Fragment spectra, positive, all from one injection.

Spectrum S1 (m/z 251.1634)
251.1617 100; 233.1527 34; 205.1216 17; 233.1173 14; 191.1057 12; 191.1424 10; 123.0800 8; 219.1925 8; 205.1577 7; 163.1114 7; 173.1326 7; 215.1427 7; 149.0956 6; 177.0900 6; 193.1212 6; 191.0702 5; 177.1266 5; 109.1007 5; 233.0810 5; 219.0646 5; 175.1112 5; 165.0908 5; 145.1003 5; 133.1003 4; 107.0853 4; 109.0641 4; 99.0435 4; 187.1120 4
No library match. No confident formula. Precursor loses H2O to 233.1527, CH2O2 to 205.1577, C2H6O to 205.1216, C2H4O2 to 191.1424. By mass alone: 165.0908 C10H13O2+, 163.1114 C11H15O+, 149.0956 C10H13O+, 145.1003 C11H13+, 133.1003 C10H13+, 123.0800 C8H11O+, 109.1007 C8H13+, 109.0641 C7H9O+, 107.0853 C8H11+, 99.0435 C5H7O2+. Eluted at 6.0 min.

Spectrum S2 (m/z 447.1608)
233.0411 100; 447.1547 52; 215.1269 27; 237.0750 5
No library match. Formula candidates: C21H28NaO9+ 0.28. Eluted at 6.9 min.

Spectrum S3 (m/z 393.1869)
393.1864 100 [C19H30NaO7+ precursor]; 333.1662 7 [C17H26NaO5+ (loss of C2H4O2)]; 375.2156 4; 361.1607 4 [C18H26NaO6+ (loss of CH4O)]; 331.2225 3; 375.1790 3; 279.1196 3 [C13H20NaO5+]; 209.0766 3; 223.0931 3 [C10H16NaO4+]; 335.1815 3 [C17H28NaO5+ (loss of C2H2O2)]; 347.1809 3 [C18H28NaO5+ (loss of CH2O2)]; 207.0984 3 [C10H16NaO3+]; 275.1611 3 [C15H24NaO3+]; 277.1407 2 [C14H22NaO4+]; 221.1139 2 [C11H18NaO3+]; 293.1354 2 [C14H22NaO5+]; 237.1092 2 [C11H18NaO4+]; 163.0736 2; 195.0634 2; 221.0766 2; 135.0421 2 [C6H8NaO2+]; 177.0896 2 [C11H13O2+]; 107.0854 2 [C8H11+]; 191.1047 2; 361.1970 2; 249.1094 2 [C12H18NaO4+]; 331.1870 2 [C18H28NaO4+ (loss of CH2O3)]; 197.0806 2 [C10H13O4+]
Ion formula probably C19H30NaO7+. Eluted at 6.9 min.

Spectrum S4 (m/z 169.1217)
169.1202 100 [C10H17O2+ precursor]; 123.0798 99 [C8H11O+ (loss of C2H6O)]; 151.0748 79; 109.0642 70 [C7H9O+ (loss of C3H8O)]; 127.0749 54 [C7H11O2+ (loss of C3H6)]; 109.1006 54 [C8H13+ (loss of C2H4O2)]; 141.0541 37; 141.0905 35 [C8H13O2+ (loss of C2H4)]; 141.0692 29; 81.0693 22 [C6H9+ (loss of C4H8O2)]; 95.0848 19 [C7H11+ (loss of C3H6O2)]; 154.0749 16; 151.1109 13 [C10H15O+ (loss of H2O)]; 155.1061 13 [C9H15O2+ (loss of CH2)]; 109.0283 12; 111.0432 11 [C6H7O2+ (loss of C4H10)]; 137.0588 11; 123.1158 10 [C9H15+ (loss of CH2O2)]; 151.0380 10; 105.0690 9 [C8H9+ (loss of C2H8O2)]; 99.0433 9 [C5H7O2+ (loss of C5H10)]; 95.0485 8 [C6H7O+ (loss of C4H10O)]; 107.0851 8 [C8H11+ (loss of C2H6O2)]; 123.0434 8; 125.0586 7 [C7H9O2+ (loss of C3H8)]; 127.0381 7; 137.0219 6; 155.0326 6
Likely formula C10H16O2 ([M+H]+, ion C10H17O2+). Eluted at 5.3 min.
Ranked candidates for C10H16O2 [M+H]+: diosphenol, CC1=C(O)C(=O)C(C(C)C)CC1 (10%); Geranic acid, CC(C)=CCCC(C)=CC(=O)O (5%); Massoia lactone, CCCCCC1CC=CC(=O)O1 (4%); something else (81%)

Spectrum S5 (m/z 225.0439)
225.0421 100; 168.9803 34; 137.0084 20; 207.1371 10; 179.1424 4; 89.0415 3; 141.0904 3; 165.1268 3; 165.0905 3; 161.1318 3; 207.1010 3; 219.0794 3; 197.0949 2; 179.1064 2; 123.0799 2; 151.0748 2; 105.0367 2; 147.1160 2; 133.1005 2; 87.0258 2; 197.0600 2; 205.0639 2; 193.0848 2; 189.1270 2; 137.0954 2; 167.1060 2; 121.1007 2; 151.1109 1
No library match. No confident formula. By mass alone: 151.0748 C9H11O2+. Eluted at 6.3 min.

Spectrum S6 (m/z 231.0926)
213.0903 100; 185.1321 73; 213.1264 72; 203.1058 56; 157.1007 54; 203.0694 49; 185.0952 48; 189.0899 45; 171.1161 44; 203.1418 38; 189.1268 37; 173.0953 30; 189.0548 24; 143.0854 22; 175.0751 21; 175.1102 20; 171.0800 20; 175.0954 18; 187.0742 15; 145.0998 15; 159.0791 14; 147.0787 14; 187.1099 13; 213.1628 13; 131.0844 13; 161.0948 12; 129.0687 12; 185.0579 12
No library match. No confident formula. By mass alone: 171.1161 C13H15+, 157.1007 C12H13+, 143.0854 C11H11+. Eluted at 5.9 min.

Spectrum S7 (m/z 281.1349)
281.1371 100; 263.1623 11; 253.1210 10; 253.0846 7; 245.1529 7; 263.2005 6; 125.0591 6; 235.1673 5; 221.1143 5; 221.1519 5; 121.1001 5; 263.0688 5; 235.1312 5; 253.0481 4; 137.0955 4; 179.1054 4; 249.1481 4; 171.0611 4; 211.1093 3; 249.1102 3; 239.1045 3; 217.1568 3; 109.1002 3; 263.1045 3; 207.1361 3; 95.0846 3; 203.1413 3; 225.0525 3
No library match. No confident formula. Precursor loses C2H4O2 to 221.1143. By mass alone: 137.0955 C9H13O+, 125.0591 C7H9O2+. Eluted at 7.2 min.

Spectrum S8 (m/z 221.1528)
221.1521 100 [C14H21O2+ precursor]; 203.1246 21; 203.1053 18; 161.1320 17 [C12H17+ (loss of C2H4O2)]; 203.1418 15 [C14H19O+ (loss of H2O)]; 175.1110 13 [C12H15O+ (loss of C2H6O)]; 161.0956 12 [C11H13O+ (loss of C3H8O)]; 179.1059 12 [C11H15O2+ (loss of C3H6)]; 203.0698 11; 161.0590 10; 107.0852 9 [C8H11+]; 193.1210 8 [C12H17O2+ (loss of C2H4)]; 133.1006 7 [C10H13+ (loss of C4H8O2)]; 193.0853 7; 179.0700 6; 175.1474 6 [C13H19+ (loss of CH2O2)]; 175.0750 6; 147.0797 6 [C10H11O+ (loss of C4H10O)]; 147.1162 6 [C11H15+ (loss of C3H6O2)]; 189.0535 6; 215.0483 5; 119.0853 5 [C9H11+]; 163.1110 5 [C11H15O+ (loss of C3H6O)]; 165.0909 4 [C10H13O2+ (loss of C4H8)]; 163.0750 4 [C10H11O2+ (loss of C4H10)]; 157.1007 4 [C12H13+ (loss of C2H8O2)]; 151.0747 4 [C9H11O2+ (loss of C5H10)]; 123.0798 4 [C8H11O+ (loss of C6H10O)]
Ion formula C14H21O2+; adduct and structure open. Eluted at 5.3 min.

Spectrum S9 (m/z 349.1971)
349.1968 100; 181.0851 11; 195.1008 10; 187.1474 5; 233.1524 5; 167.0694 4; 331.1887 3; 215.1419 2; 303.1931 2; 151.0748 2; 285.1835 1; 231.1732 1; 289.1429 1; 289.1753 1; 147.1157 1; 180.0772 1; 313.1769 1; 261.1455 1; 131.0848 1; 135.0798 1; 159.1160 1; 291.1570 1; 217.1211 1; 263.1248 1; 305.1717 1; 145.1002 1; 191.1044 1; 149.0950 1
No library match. Formula candidates: C18H30NaO5+ 0.21. Precursor loses CH2O2 to 303.1931. By mass alone: 159.1160 C12H15+, 151.0748 C9H11O2+, 145.1002 C11H13+, 135.0798 C9H11O+, 131.0848 C10H11+. Eluted at 7.5 min.

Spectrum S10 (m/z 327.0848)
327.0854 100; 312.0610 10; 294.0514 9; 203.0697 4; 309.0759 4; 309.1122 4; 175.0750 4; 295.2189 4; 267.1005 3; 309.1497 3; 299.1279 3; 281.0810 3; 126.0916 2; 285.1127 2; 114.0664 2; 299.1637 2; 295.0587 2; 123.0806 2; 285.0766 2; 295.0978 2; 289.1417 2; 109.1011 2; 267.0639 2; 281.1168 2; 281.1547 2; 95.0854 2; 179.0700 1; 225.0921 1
Ion formula C18H15O6+; adduct and structure open. Eluted at 6.5 min.

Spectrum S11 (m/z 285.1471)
240.2312 100; 135.0798 48 [C9H11O+]; 107.0485 46 [C7H7O+]; 123.0434 42 [C7H7O2+]; 191.1059 37 [C12H15O2+ (loss of C6H6O)]; 285.1461 33 [C18H21O3+ precursor]; 161.0954 26 [C11H13O+]; 151.0747 12 [C9H11O2+]; 173.0953 10 [C12H13O+]; 121.0278 10 [C7H5O2+]; 121.0642 9 [C8H9O+]; 105.0693 6 [C8H9+]; 185.1319 4 [C14H17+]
Likely formula C18H20O3 ([M+H]+, ion C18H21O3+). Eluted at 7.4 min.
Ranked candidates for C18H20O3 [M+H]+: Meso-3,3'-Didemethoxynectandrin B, CC1C(c2ccc(O)cc2)OC(c2ccc(O)cc2)C1C (43%); 4-[2-[4-(oxiran-2-ylmethoxy)phenyl]propan-2-yl]phenol, CC(C)(c1ccc(O)cc1)c1ccc(OCC2CO2)cc1 (5%); something else (52%)

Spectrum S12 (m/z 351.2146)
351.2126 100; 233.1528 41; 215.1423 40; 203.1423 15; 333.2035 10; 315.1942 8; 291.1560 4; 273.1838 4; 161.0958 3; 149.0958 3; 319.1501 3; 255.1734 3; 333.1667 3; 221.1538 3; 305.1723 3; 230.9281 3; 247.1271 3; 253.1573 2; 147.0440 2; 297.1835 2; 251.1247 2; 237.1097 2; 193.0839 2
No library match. Formula candidates: C20H31O5+ 0.85. If C20H31O5+: peaks explained: 315.1942 C20H27O3+, 297.1835 C20H25O2+, 273.1838 C18H25O2+, 255.1734 C18H23O+, 253.1573 C18H21O+, 233.1528 C15H21O2+, 221.1538 C14H21O2+, 215.1423 C15H19O+, 203.1423 C14H19O+, 161.0958 C11H13O+, 149.0958 C10H13O+, 147.0440 C9H7O2+. Precursor loses H2O to 333.2035, 2 H2O to 315.1942. Eluted at 7.0 min.

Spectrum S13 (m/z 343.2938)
240.2311 100 [C15H30NO+]; 135.0799 9 [C9H11O+]; 151.0745 7 [C9H11O2+]; 123.0434 6 [C7H7O2+]; 107.0484 5 [C7H7O+]; 207.0998 5; 191.1057 4
Ion formula probably C19H39N2O3+. Class: Carboxylic acids and derivatives. Eluted at 7.5 min.

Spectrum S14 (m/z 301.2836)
240.2313 100 [C15H30NO+ (loss of C2H7NO)]; 301.2834 7 [C17H37N2O2+ precursor]; 286.0459 5
Likely formula C17H36N2O2 ([M+H]+, ion C17H37N2O2+). Eluted at 7.5 min.
Ranked candidates for C17H36N2O2 [M+H]+: lauramidopropyl dimethylamine oxide, CCCCCCCCCCCC(=O)NCCC[N+](C)(C)[O-] (49%); something else (51%)

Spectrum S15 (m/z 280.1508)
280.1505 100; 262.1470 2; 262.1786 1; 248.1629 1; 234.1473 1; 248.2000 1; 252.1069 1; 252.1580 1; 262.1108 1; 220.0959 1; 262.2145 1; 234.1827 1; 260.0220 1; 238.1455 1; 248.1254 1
Ion formula probably C13H23NNaO4+. This ion alone may not settle the call. Eluted at 5.7 min.

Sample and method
Source given for the study: environmental samples
MS platform: LTQ Orbitrap Elite
Study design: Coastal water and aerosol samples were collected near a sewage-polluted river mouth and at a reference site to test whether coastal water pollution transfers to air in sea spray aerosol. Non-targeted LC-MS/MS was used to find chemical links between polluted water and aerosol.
Material: sea spray aerosol on filter
Data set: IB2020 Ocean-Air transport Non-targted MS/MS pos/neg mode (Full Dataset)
